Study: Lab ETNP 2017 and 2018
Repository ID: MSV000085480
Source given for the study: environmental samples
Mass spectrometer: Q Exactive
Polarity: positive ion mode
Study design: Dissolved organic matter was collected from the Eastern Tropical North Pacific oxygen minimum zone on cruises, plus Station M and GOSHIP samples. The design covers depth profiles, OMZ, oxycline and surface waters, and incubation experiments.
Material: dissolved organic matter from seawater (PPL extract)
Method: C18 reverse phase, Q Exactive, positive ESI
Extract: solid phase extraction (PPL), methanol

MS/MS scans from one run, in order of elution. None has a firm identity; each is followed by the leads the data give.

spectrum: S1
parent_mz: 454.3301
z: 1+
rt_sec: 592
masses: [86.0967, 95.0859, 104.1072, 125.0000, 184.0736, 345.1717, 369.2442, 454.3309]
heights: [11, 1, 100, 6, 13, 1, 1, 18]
ann: ["C5H12N+", null, "C5H14NO+", "C2H6O4P+", "C5H15NO4P+", null, null, "C22H49NO6P+ (precursor)"]
Call: Probably LPC O-14:0, C22H48NO6P, as [M+H]+.

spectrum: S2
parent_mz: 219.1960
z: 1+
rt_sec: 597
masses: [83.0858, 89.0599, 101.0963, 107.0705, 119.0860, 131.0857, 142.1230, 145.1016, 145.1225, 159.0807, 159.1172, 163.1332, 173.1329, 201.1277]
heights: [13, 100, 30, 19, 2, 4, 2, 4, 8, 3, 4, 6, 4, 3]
ann: ["C6H11+", null, "C6H13O+", "C4H11O3+", null, null, null, null, "C8H17O2+ loss of C4H10O", null, null, "C8H19O3+ loss of C4H8", null, null]
Call: Tentatively 1-[2-(2-butoxyethoxy)ethoxy]butane, CCCCOCCOCCOCCCC or a related isomer (C12H26O3, [M+H]+). Class: Organooxygen compounds.

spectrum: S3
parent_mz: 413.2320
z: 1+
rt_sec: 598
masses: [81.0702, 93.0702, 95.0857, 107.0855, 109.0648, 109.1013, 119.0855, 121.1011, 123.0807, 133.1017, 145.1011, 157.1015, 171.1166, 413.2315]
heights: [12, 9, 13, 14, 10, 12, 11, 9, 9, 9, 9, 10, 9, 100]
ann: ["C6H9+", "C7H9+", "C7H11+", "C8H11+", "C7H9O+", "C8H13+", "C9H11+", "C9H13+", "C8H11O+", "C10H13+", "C11H13+", "C12H13+", "C13H15+", "C25H33O5+ (precursor)"]
Call: Tentative composition C25H33O5+. A better scan would help confirm this.
Structure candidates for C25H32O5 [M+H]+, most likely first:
- Andiconin B, CC1(C)C(=O)C=CC2(C)C1CCC13CC4(C)C(=O)C(C)(CC21)C31COC(=O)C1C4O 0.11
- other 0.89

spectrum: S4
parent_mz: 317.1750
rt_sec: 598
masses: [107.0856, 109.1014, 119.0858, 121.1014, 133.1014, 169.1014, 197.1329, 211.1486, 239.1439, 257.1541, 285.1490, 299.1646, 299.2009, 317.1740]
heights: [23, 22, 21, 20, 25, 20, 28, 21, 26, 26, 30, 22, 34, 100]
ann: ["C8H11+", "C8H13+", "C9H11+", "C9H13+", "C10H13+", "C13H13+", "C15H17+", "C16H19+", "C17H19O+ loss of C2H6O3", "C17H21O2+ loss of C2H4O2", "C18H21O3+ loss of CH4O", "C19H23O3+ loss of H2O", null, "C19H25O4+ (precursor)"]
Call: The ion is C19H25O4+.

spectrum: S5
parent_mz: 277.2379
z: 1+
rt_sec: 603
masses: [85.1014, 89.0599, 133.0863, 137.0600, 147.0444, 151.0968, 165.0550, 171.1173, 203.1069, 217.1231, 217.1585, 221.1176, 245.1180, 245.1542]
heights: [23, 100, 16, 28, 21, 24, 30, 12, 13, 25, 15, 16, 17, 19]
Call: Tentatively 2-[2-(2-nonoxyethoxy)ethoxy]ethanol, CCCCCCCCCOCCOCCOCCO or a related isomer (C15H32O4, [M+H]+).

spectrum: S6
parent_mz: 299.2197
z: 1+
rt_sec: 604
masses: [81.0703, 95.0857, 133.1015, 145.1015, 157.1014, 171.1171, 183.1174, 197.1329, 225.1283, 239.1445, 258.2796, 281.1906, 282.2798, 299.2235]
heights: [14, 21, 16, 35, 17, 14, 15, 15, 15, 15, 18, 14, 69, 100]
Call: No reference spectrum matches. Formula: undetermined. By mass alone: 95.0857 C7H11+, 81.0703 C6H9+.

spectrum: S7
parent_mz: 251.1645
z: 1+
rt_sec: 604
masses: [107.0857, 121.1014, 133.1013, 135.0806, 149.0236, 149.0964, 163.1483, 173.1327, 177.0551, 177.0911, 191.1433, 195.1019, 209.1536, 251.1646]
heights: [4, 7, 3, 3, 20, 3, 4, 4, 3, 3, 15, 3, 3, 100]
ann: ["C8H11+", "C9H13+", "C10H13+", "C9H11O+", null, "C10H13O+", "C12H19+ loss of C3H4O3", "C13H17+ loss of C2H6O3", null, "C11H13O2+ loss of C4H10O", "C13H19O+ loss of C2H4O2", "C11H15O3+ loss of C4H8", "C13H21O2+ loss of C2H2O", "C15H23O3+ (precursor)"]
Call: Likely formula C15H22O3 ([M+H]+, ion C15H23O3+).

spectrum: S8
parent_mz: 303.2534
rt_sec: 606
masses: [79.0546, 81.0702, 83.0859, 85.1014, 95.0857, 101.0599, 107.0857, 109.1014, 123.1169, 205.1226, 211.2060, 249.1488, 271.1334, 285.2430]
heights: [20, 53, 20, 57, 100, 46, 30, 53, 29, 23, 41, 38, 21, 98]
ann: ["C6H7+", "C6H9+", "C6H11+", "C6H13+", "C7H11+", "C5H9O2+", "C8H11+", "C8H13+", "C9H15+", null, "C14H27O+ loss of C3H8O3", null, null, "C17H33O3+ loss of H2O"]
Call: A weak lead: MG 14:0, C17H34O4, [M+H]+.

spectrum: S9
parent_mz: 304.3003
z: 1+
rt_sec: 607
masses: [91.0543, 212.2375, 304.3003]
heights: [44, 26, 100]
ann: ["C7H7+", "C14H30N+ loss of C7H8", "C21H38N+ (precursor)"]
Call: Benzododecinium, CCCCCCCCCCCC[N+](C)(C)Cc1ccccc1 or a close isomer (C21H38N, [M]+). Class: Benzene and substituted derivatives.
Structure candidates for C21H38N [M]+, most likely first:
- Benzododecinium, CCCCCCCCCCCC[N+](C)(C)Cc1ccccc1 0.97
- other 0.03

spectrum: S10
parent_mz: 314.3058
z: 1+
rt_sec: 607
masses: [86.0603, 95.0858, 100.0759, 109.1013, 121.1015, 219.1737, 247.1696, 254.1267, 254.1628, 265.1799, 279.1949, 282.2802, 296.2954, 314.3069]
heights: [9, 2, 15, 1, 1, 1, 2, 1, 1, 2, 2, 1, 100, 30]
ann: ["C4H8NO+", null, "C5H10NO+", null, null, null, null, null, null, null, null, null, "C19H38NO+ loss of H2O", "C19H40NO2+ (precursor)"]
Call: A weak lead: SPB 19:1;O2, C19H39NO2, [M+H]+.

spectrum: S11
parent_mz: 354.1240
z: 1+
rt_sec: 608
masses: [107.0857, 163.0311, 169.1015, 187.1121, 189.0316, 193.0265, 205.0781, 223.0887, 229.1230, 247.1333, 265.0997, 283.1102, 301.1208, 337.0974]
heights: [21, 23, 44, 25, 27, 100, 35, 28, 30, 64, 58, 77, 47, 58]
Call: Likely calcium adduct ion: CaC16H23N2O3Na+.

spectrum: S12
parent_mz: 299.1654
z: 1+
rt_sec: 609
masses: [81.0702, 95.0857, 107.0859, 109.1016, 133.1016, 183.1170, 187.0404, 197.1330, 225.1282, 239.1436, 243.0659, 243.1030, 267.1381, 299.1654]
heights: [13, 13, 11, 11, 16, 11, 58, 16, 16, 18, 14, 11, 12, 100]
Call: Likely calcium adduct ion: CaC14H26N3Na+.

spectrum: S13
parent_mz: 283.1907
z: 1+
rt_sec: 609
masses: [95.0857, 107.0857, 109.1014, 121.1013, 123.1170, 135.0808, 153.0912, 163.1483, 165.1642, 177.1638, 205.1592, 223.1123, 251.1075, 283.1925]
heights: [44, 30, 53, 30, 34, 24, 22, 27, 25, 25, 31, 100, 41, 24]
ann: ["C7H11+", "C8H11+", "C8H13+", "C9H13+", "C9H15+", "C9H11O+", "C9H13O2+", "C12H19+", "C12H21+", "C13H21+", "C14H21O+ loss of C2H6O3", null, null, "C16H27O4+ (precursor)"]
Call: Likely formula C16H26O4 ([M+H]+, ion C16H27O4+).

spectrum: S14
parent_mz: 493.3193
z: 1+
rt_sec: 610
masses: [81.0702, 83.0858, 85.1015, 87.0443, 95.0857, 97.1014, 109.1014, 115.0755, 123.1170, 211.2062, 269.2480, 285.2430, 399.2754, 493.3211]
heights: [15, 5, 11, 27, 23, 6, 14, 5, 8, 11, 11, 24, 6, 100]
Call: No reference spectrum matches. Candidate ion formulas, none certain: C25H49O7S+, score 0.20. By mass alone: 123.1170 C9H15+, 115.0755 C6H11O2+, 109.1014 C8H13+, 97.1014 C7H13+, 95.0857 C7H11+, 87.0443 C4H7O2+, 85.1015 C6H13+, 83.0858 C6H11+, 81.0702 C6H9+.

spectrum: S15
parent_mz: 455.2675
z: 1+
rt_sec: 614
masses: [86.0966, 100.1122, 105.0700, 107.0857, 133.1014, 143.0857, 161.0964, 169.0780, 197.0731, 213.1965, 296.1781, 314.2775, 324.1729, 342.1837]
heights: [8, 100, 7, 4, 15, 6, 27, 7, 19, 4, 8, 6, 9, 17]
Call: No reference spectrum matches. Formula: undetermined. By mass alone: 143.0857 C11H11+, 133.1014 C10H13+, 105.0700 C8H9+, 100.1122 C6H14N+, 86.0966 C5H12N+.
